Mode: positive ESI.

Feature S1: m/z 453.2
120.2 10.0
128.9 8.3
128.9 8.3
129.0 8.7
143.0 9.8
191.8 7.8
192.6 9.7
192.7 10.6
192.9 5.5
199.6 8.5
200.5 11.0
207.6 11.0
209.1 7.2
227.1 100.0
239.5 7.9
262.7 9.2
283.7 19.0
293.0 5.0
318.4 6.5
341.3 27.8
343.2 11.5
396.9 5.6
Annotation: Best ion formula, uncertain: C20H29N4O8+. This ion alone may not settle the call. (p = 0.57). Eluted at 2.5 min.

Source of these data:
Species: Homo sapiens
Acquired on: LTQ Orbitrap
Treatment: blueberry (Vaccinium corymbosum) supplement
Material: urine
Time: 24 h
Method: positive ionization, DDA, LTQ Orbitrap
Study: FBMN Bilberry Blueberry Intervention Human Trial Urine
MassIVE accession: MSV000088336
